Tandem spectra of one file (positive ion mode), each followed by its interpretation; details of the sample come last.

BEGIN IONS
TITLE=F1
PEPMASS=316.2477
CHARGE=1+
149.060 100 C9H9O2+ (C8H25NO2 lost)
175.097 25 C8H15O4+ (C9H19N lost)
105.034 20 C7H5O+
197.154 20 C12H21O2+ (C5H13NO2 lost)
103.039 20 C4H7O3+
83.086 19 C6H11+
129.091 16 C7H13O2+ (C10H21NO2 lost)
150.063 15
111.080 14 C7H11O+
125.096 11 C8H13O+ (C9H21NO3 lost)
209.060 9
157.086 8 C8H13O3+ (C9H21NO lost)
69.070 7 C5H9+
97.101 7 C7H13+
95.086 7 C7H11+
93.070 7 C7H9+
189.112 6 C9H17O4+ (C8H17N lost)
253.086 6
81.070 6 C6H9+
135.117 6 C10H15+ (C7H19NO4 lost)
107.086 5 C8H11+
59.050 5 C3H7O+
99.044 5 C5H7O2+
55.055 5 C4H7+
67.055 4 C5H7+
109.101 4
97.065 4
139.075 3
121.101 3
END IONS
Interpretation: Ion C17H34NO4+, likely [M+NH4]+ of C17H30O4; structure open. This scan alone may not settle the call. Confidence 0.72. Elutes at 3.2 min.

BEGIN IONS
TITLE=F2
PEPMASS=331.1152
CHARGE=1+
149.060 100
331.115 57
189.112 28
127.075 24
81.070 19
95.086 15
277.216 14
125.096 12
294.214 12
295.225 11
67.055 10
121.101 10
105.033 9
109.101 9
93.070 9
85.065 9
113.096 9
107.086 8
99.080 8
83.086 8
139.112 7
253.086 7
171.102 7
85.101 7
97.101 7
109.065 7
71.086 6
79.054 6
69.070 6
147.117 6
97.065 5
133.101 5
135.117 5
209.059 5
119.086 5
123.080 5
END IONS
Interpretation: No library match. Tentative formulas, best first: C11H24O9P+ (score 0.30, explains 86%); C16H20NaO6+ (score 0.13, explains 86%); C16H18F3O4+ (score 0.09, explains 86%). Low-mass fragments fit 171.102 C9H15O3+, 147.117 C11H15+, 133.101 C10H13+, 121.101 C9H13+, 109.101 C8H13+, 107.086 C8H11+, 97.101 C7H13+, 95.086 C7H11+, 93.070 C7H9+, 85.101 C6H13+, 83.086 C6H11+, 81.070 C6H9+, 79.054 C6H7+, 71.086 C5H11+, 69.070 C5H9+, 67.055 C5H7+. Elutes at 3.1 min.

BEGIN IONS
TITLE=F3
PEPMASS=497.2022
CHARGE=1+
133.101 100 C10H13+
497.197 54 C22H34NaO11+ precursor
81.070 46 C6H9+
283.242 46
109.101 34 C8H13+
437.179 33 C20H30NaO9+ (C2H4O2 lost)
159.117 30 C12H15+
99.080 30 C6H11O+
157.101 29 C12H13+
145.101 28 C11H13+
377.157 26 C18H26NaO7+ (C4H8O4 lost)
95.086 26 C7H11+
175.112 26 C12H15O+
351.164 23
147.117 22 C11H15+
105.070 22 C8H9+
235.133 22 C14H19O3+
253.195 21 C19H25+
119.086 19 C9H11+
131.086 19 C10H11+
107.086 18 C8H11+
149.133 18 C11H17+
121.101 18 C9H13+
93.070 18 C7H9+
126.022 18
95.049 17 C6H7O+
317.136 16 C16H22NaO5+ (C6H12O6 lost)
127.111 16 C8H15O+
135.117 15 C10H15+
59.050 14 C3H7O+
479.283 14
187.148 13 C14H19+
173.133 13 C13H17+
99.044 13 C5H7O2+
125.096 12 C8H13O+
161.133 12 C12H17+
END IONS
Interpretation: Ion C22H34NaO11+, likely [M+Na]+ of C22H34O11; structure open. Another ion of the same compound would help confirm this. Confidence 0.79. Elutes at 3.1 min.

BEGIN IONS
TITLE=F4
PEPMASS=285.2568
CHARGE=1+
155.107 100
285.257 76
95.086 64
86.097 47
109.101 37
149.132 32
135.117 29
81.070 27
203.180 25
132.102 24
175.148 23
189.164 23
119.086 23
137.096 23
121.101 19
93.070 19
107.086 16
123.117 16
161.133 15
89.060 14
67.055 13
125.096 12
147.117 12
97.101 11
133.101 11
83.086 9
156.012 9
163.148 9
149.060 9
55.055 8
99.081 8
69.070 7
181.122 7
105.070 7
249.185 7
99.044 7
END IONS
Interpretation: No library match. No formula scored well. Low-mass fragments fit 163.148 C12H19+, 161.133 C12H17+, 149.132 C11H17+, 147.117 C11H15+, 135.117 C10H15+, 133.101 C10H13+, 123.117 C9H15+, 121.101 C9H13+, 119.086 C9H11+, 109.101 C8H13+, 107.086 C8H11+, 105.070 C8H9+, 97.101 C7H13+, 95.086 C7H11+, 93.070 C7H9+, 83.086 C6H11+, 81.070 C6H9+, 69.070 C5H9+, 67.055 C5H7+, 55.055 C4H7+. Elutes at 3.2 min.

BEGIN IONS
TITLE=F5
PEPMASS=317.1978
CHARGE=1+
175.097 100 C8H15O4+ (C8H14O2 lost)
83.086 78 C6H11+
111.080 59 C7H11O+
149.060 59 C9H9O2+ (C7H20O4 lost)
150.063 57
125.096 55 C8H13O+ (C8H16O5 lost)
129.091 54 C7H13O2+ (C9H16O4 lost)
167.107 36 C10H15O2+ (C6H14O4 lost)
265.180 36
157.086 34 C8H13O3+ (C8H16O3 lost)
95.086 31 C7H11+
109.065 29 C7H9O+
103.039 25 C4H7O3+
97.101 24 C7H13+
197.153 22 C12H21O2+ (C4H8O4 lost)
189.112 21 C9H17O4+ (C7H12O2 lost)
139.075 20 C8H11O2+ (C8H18O4 lost)
69.070 20 C5H9+
99.081 20 C6H11O+
105.034 19 C7H5O+
99.044 19 C5H7O2+
93.070 19 C7H9+
81.070 19 C6H9+
283.190 18
107.086 17 C8H11+
55.055 17 C4H7+
123.080 16 C8H11O+ (C8H18O5 lost)
109.101 14 C8H13+
141.091 14 C8H13O2+ (C8H16O4 lost)
121.101 14 C9H13+ (C7H16O6 lost)
97.065 14 C6H9O+
219.174 13 C15H23O+ (CH6O5 lost)
263.200 13
135.117 12 C10H15+ (C6H14O6 lost)
79.055 12 C6H7+
71.086 12 C5H11+
END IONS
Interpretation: Ion C16H29O6+, likely [M+H]+ of C16H28O6; structure open. This scan alone may not settle the call. Confidence 0.75. Elutes at 3.2 min.

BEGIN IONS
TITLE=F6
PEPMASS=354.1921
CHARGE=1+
175.112 100 C12H15O+ (C6H13NO5 lost)
133.101 63 C10H13+
131.086 59 C10H11+
95.049 59 C6H7O+
235.133 57 C14H19O3+ (C4H9NO3 lost)
163.075 46 C10H11O2+ (C8H17NO4 lost)
295.226 46
117.070 44 C9H9+
93.070 37 C7H9+
105.070 36 C8H9+
107.086 33 C8H11+
142.159 32
99.044 32 C5H7O2+
198.157 31
73.029 31 C3H5O2+
149.060 31 C9H9O2+
81.070 30 C6H9+
153.091 30 C9H13O2+
135.080 30 C9H11O+
89.060 29 C4H9O2+
157.101 29 C12H13+ (C6H15NO6 lost)
109.065 25 C7H9O+
95.086 25 C7H11+
91.054 23 C7H7+
83.049 22 C5H7O+
123.080 22 C8H11O+
171.102 21 C9H15O3+ (C9H13NO3 lost)
145.065 20 C10H9O+
103.039 20 C4H7O3+
147.117 19 C11H15+
197.153 19 C12H21O2+ (C6H7NO4 lost)
69.070 19 C5H9+
145.101 19 C11H13+
119.086 18 C9H11+
59.050 18 C3H7O+
67.054 17 C5H7+
END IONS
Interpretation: The ion is C18H28NO6+. This scan alone may not settle the call. Confidence 0.90. Elutes at 3.1 min.

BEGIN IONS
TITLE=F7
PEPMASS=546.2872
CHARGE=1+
99.044 100 C5H7O2+
125.096 90 C8H13O+
59.050 85 C3H7O+
201.128 75 C14H17O+
107.085 70 C8H11+
227.127 69 C12H19O4+
83.049 65 C5H7O+
81.070 59 C6H9+
213.112 58 C11H17O4+
71.049 56 C4H7O+
159.117 51 C12H15+
95.049 50 C6H7O+
93.070 49 C7H9+
143.106 48 C8H15O2+
133.101 47 C10H13+
95.086 46 C7H11+
89.060 44 C4H9O2+
111.080 43 C7H11O+
97.101 43 C7H13+
109.101 43 C8H13+
123.080 41 C8H11O+
143.086 39 C11H11+
117.070 37 C9H9+
492.405 37
83.086 36 C6H11+
109.065 34 C7H9O+
101.060 34 C5H9O2+
119.086 34 C9H11+
55.055 33 C4H7+
85.065 31 C5H9O+
97.065 30 C6H9O+
139.075 30 C8H11O2+
121.101 29 C9H13+
131.086 28 C10H11+
189.112 28 C9H17O4+
133.086 27 C6H13O3+
END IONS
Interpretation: Best ion formula, uncertain: C26H44NO11+. The call may need more than this one scan. Confidence 0.53. Elutes at 3.2 min.

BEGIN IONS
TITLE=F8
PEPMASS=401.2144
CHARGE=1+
401.215 100 C18H34NaO8+ precursor
231.084 29 C8H16NaO6+ (C10H18O2 lost)
149.060 3 C9H9O2+
232.087 2
343.209 2 C16H32NaO6+ (C2H2O2 lost)
383.204 1 C18H32NaO7+ (H2O lost)
81.070 1 C6H9+
109.101 1 C8H13+
173.079 1 C6H14NaO4+
125.096 1 C8H13O+
107.085 1 C8H11+
99.044 1 C5H7O2+
95.085 1
119.086 1
93.070 1
137.096 1
END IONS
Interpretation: Ion C18H34NaO8+, likely [M+Na]+ of C18H34O8; structure open. Confidence 0.89. Elutes at 3.2 min.

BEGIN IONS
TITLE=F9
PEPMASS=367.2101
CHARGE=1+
367.209 100 C20H31O6+ precursor
149.060 14 C9H9O2+
99.044 13 C5H7O2+
95.086 10 C7H11+
107.086 8 C8H11+
81.070 8 C6H9+
93.070 8 C7H9+
349.201 7 C20H29O5+ (H2O lost)
123.080 7 C8H11O+
125.096 6 C8H13O+
105.070 6 C8H9+
139.112 6 C9H15O+
109.065 6 C7H9O+
109.101 5 C8H13+
105.034 5 C7H5O+
121.101 5 C9H13+
119.086 5 C9H11+
165.091 5 C10H13O2+
71.049 5 C4H7O+
331.190 5 C20H27O4+ (2 H2O lost)
133.101 5 C10H13+
147.117 5 C11H15+
159.117 5 C12H15+
95.049 4 C6H7O+
97.065 4 C6H9O+
155.107 4 C9H15O2+
138.055 4
145.101 4 C11H13+
132.011 4
135.080 4 C9H11O+
151.075 4 C9H11O2+
183.102 4 C10H15O3+ (C10H16O3 lost)
101.060 4 C5H9O2+
99.081 4 C6H11O+
139.075 4 C8H11O2+
111.080 4 C7H11O+
END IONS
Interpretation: Ion C20H31O6+, likely [M+H]+ of C20H30O6; structure open. Confidence 0.79. Elutes at 3.2 min.

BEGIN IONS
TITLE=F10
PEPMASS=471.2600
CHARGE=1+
227.128 100 C12H19O4+
125.096 71 C8H13O+
181.122 47 C11H17O2+
191.107 44 C12H15O2+
163.112 43 C11H15O+
97.101 42 C7H13+
89.060 37 C4H9O2+
107.085 32 C8H11+
471.257 32 C24H39O9+ precursor
99.044 32 C5H7O2+
197.154 31 C12H21O2+
81.070 28 C6H9+
109.101 26 C8H13+
189.112 26 C9H17O4+
111.044 25 C6H7O2+
121.101 25 C9H13+
95.086 24 C7H11+
209.117 23 C12H17O3+
135.117 23 C10H15+
93.070 22 C7H9+
283.152 22
183.102 22 C10H15O3+
133.086 21 C6H13O3+
111.081 21 C7H11O+
145.101 20 C11H13+
109.065 19 C7H9O+
119.086 19 C9H11+
153.127 19 C10H17O+
123.081 19 C8H11O+
135.081 19 C9H11O+
67.055 18 C5H7+
83.086 18 C6H11+
83.049 18 C5H7O+
97.065 17 C6H9O+
140.069 17
143.107 16 C8H15O2+
END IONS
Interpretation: Best ion formula, uncertain: C24H39O9+. Confidence 0.88. Elutes at 3.2 min.

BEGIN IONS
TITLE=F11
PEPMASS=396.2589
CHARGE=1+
197.154 100 C12H21O2+ (C6H17NO6 lost)
103.039 58 C4H7O3+
198.157 14
163.097 13 C7H15O4+
87.044 11 C4H7O2+
209.101 11 C8H17O6+ (C10H21NO2 lost)
135.117 7 C10H15+
99.044 7 C5H7O2+
191.091 7 C8H15O5+
81.070 5 C6H9+
95.085 5 C7H11+
147.065 5 C6H11O4+
89.060 4 C4H9O2+
59.050 4 C3H7O+
107.086 4 C8H11+
69.070 4
93.070 4
97.065 4
145.101 3
159.117 3
109.101 3
END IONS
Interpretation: Best ion formula, uncertain: C18H38NO8+. Confidence 0.75. Elutes at 3.2 min.

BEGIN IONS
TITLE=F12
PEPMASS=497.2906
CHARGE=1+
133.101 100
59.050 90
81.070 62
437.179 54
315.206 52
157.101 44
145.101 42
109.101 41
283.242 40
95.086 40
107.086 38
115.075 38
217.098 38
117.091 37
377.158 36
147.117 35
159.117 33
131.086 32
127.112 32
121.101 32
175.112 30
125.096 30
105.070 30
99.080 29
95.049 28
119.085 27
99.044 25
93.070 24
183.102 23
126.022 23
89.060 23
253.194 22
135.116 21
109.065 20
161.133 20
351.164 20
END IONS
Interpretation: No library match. Tentative formulas, best first: C31H37N4O2+ (score 0.10, explains 90%). Low-mass fragments fit 161.133 C12H17+, 159.117 C12H15+, 157.101 C12H13+, 147.117 C11H15+, 145.101 C11H13+, 135.116 C10H15+, 133.101 C10H13+, 131.086 C10H11+, 121.101 C9H13+, 119.085 C9H11+, 109.101 C8H13+, 107.086 C8H11+, 105.070 C8H9+, 95.086 C7H11+, 93.070 C7H9+, 89.060 C4H9O2+, 81.070 C6H9+, 59.050 C3H7O+. Often a marker: 89.060 (polyethylene glycol unit); isomers are possible. Elutes at 3.2 min.

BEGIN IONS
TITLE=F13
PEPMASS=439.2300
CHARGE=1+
197.154 100 C12H21O2+
103.039 47 C4H7O3+
439.230 14 C21H36NaO8+ precursor
133.086 8 C6H13O3+
89.060 8 C4H9O2+
147.065 7 C6H11O4+
235.117 7 C10H19O6+
87.044 6 C4H7O2+
99.044 6 C5H7O2+
233.079 6 C11H14NaO4+
207.123 5 C9H19O5+
135.117 5 C10H15+
131.070 5 C6H11O3+
101.060 5 C5H9O2+
253.128 4 C10H21O7+ (C11H15NaO lost)
121.086 4
69.070 3
81.070 3
95.086 3
END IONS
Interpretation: Ion C21H36NaO8+, likely [M+Na]+ of C21H36O8; structure open. This scan alone may not settle the call. Confidence 0.81. Elutes at 3.2 min.

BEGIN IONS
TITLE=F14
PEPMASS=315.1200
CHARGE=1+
149.060 100 C9H9O2+ (C9H10O3 lost)
209.060 30 C14H9O2+ (C4H10O3 lost)
253.086 25 C16H13O3+ (C2H6O2 lost)
105.034 18 C7H5O+
150.063 9
93.070 6 C7H9+
296.258 5
81.070 5 C6H9+
95.086 5 C7H11+
210.063 5
59.050 5 C3H7O+
109.101 4 C8H13+
254.089 4
125.096 4 C8H13O+ (C10H6O4 lost)
67.055 4 C5H7+
107.086 4
111.081 4
71.086 3
69.070 3
END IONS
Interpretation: [M+H]+ of C18H18O5; a weak lead is Diethylene glycol dibenzoate, O=C(OCCOCCOC(=O)c1ccccc1)c1ccccc1 or something close to it. Confidence 0.53. Elutes at 3.2 min.

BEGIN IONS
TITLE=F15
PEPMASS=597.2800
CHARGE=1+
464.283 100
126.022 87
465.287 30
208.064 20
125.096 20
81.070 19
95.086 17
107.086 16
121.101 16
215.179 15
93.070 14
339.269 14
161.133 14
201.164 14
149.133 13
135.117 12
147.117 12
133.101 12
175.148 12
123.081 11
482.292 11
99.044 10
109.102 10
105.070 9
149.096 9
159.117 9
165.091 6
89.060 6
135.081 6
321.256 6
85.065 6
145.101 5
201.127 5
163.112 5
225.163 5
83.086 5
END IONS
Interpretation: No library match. No formula scored well. Low-mass fragments fit 161.133 C12H17+, 159.117 C12H15+, 149.133 C11H17+, 147.117 C11H15+, 145.101 C11H13+, 135.117 C10H15+, 133.101 C10H13+, 121.101 C9H13+, 109.102 C8H13+, 107.086 C8H11+, 105.070 C8H9+, 95.086 C7H11+, 93.070 C7H9+, 89.060 C4H9O2+, 83.086 C6H11+, 81.070 C6H9+. Elutes at 3.2 min.

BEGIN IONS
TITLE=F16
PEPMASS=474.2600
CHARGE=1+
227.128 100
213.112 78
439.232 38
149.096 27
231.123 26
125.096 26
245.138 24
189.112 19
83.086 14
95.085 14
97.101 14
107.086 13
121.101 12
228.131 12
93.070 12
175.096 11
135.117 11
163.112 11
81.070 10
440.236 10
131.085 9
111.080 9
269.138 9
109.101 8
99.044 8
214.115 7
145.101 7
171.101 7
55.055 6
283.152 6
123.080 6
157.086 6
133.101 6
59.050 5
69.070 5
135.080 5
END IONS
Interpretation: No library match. No formula scored well. Low-mass fragments fit 145.101 C11H13+, 135.117 C10H15+, 133.101 C10H13+, 131.085 C10H11+, 121.101 C9H13+, 109.101 C8H13+, 107.086 C8H11+, 97.101 C7H13+, 95.085 C7H11+, 93.070 C7H9+, 83.086 C6H11+, 81.070 C6H9+, 69.070 C5H9+, 59.050 C3H7O+, 55.055 C4H7+. Elutes at 3.2 min.

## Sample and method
Organism or sample type: Homo sapiens
Mass spectrometer: Q Exactive
Study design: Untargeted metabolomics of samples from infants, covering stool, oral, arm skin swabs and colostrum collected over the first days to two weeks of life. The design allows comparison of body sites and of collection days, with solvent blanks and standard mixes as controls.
Time: day 2
Method: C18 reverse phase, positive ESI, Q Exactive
Material: feces
Extract: ethanol-water (9:1)
Repository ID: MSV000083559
